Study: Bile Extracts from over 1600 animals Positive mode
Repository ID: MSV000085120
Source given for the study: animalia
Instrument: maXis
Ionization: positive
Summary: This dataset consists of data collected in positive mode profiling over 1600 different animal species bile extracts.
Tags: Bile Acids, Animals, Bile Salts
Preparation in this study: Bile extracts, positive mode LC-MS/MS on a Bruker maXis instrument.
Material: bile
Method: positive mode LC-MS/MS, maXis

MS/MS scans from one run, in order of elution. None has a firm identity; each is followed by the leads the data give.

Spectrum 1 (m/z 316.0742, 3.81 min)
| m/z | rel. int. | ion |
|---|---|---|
| 125.0061 | 9 | C6H5OS+ |
| 160.0503 | 10 | C8H6N3O+ |
| 284.0478 | 100 | C14H10N3O2S+ (loss of CH4O) |
| 285.0511 | 20 |  |
| 286.0421 | 3 |  |
| 316.0779 | 6 | precursor |
Annotation: Ion C15H14N3O3S+, likely [M+H]+ of C15H13N3O3S; structure open.
Possible structures for C15H13N3O3S [M+H]+ (probability): 0.30 COC(=O)Nc1nc2cc(Sc3ccc(O)cc3)ccc2[nH]1; 0.19 Oxfendazole, COC(=O)Nc1nc2ccc([S+]([O-])c3ccccc3)cc2[nH]1; 0.51 not listed

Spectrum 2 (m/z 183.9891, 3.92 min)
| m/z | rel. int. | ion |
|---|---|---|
| 97.9685 | 8 | C3NOS+ (loss of C4H6S) |
| 108.0010 | 20 |  |
| 108.0803 | 5 |  |
| 122.0051 | 31 | C6H4NS+ (loss of CH2OS) |
| 131.9617 | 5 |  |
| 138.9657 | 8 |  |
| 165.9771 | 100 | C7H4NS2+ (loss of H2O) |
| 166.9813 | 26 |  |
| 167.9722 | 8 |  |
| 183.9911 | 6 |  |
Annotation: Best ion formula, uncertain: C7H6NOS2+. The call may need more than this one scan.
Possible structures for C7H5NOS2 [M+H]+ (probability): 0.31 2-hydroxysulfanyl-1,3-benzothiazole, OSc1nc2ccccc2s1; 0.69 not listed

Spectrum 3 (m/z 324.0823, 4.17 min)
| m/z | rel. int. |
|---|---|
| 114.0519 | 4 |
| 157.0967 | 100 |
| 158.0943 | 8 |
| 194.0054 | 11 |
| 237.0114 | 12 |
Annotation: Best ion formula, uncertain: C16H15NNaO5+. Another ion of the same compound would help confirm this. Much of the strong signal is not assigned to this ion.

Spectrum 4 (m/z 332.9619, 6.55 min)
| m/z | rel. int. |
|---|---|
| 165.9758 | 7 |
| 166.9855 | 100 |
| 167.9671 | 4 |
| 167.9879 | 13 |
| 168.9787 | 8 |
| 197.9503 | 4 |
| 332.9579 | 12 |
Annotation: Likely inorganic or metal-containing ion.

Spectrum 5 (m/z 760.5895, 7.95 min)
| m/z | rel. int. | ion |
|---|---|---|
| 140.0695 | 7 | C7H10NO2+ |
| 184.0735 | 100 | C5H15NO4P+ |
| 185.0687 | 11 |  |
| 186.0758 | 4 |  |
| 216.9183 | 10 |  |
| 226.9564 | 9 |  |
| 362.9283 | 3 |  |
| 420.8922 | 5 |  |
| 488.8791 | 4 |  |
| 760.5868 | 6 | precursor |
Annotation: Ion C42H83NO8P+, likely [M+H]+ of C42H82NO8P; structure open. Class: Glycerophospholipids. A better scan would help confirm this.

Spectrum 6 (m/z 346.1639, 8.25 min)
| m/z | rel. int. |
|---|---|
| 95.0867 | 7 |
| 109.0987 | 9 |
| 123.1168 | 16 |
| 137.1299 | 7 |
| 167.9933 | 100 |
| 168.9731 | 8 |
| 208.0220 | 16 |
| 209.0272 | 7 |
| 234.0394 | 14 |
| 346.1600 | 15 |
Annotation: Small ions: 123.1168 C9H15+, 95.0867 C7H11+. No confident formula. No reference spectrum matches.

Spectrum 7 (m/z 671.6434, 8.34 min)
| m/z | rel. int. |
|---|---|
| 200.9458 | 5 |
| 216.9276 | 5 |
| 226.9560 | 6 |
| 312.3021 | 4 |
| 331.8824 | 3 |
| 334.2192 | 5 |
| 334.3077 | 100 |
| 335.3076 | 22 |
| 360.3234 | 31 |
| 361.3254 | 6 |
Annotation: Candidate ion formulas, none certain: C44H83N2O2+ (score 0.54, explains 50%). Assuming C44H83N2O2+: main product ions: 360.3234 C24H42NO+, 335.3076 C21H39N2O+, 334.3077 C22H40NO+. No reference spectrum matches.

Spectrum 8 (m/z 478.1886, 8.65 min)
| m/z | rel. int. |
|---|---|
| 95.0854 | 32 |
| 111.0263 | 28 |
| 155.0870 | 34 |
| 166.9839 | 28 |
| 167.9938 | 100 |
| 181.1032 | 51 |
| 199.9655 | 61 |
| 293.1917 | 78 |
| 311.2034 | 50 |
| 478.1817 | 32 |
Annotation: Small ions: 95.0854 C7H11+. No confident formula. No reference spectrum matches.

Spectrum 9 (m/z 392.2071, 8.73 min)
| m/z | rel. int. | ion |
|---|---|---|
| 166.9866 | 7 |  |
| 167.9929 | 100 | C7H6NS2+ |
| 168.9940 | 11 |  |
| 169.9902 | 9 |  |
| 392.2071 | 35 | precursor |
Annotation: Ion C22H34NOS2+, likely [M+H]+ of C22H33NOS2; structure open.
Possible structures for C22H33NOS2 [M+H]+ (probability): 0.14 CCCCCCCCCCCCCCC(=O)Sc1nc2ccccc2s1 (in silico); 0.86 not listed

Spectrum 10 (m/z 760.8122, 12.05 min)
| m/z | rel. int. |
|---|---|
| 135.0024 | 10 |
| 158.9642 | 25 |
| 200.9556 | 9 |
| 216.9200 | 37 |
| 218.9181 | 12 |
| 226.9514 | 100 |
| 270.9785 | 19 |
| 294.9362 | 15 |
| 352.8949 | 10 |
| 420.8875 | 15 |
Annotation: Reads as salt cluster ion (C10H10O20ClNa12+).

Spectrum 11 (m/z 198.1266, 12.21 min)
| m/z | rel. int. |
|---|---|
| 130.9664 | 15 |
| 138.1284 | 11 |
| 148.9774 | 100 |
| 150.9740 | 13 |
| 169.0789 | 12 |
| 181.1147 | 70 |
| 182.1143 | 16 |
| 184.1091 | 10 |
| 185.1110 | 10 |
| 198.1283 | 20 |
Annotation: Best ion formula, uncertain: C14H16N+. Another ion of the same compound would help confirm this. Much of the strong signal is not assigned to this ion.
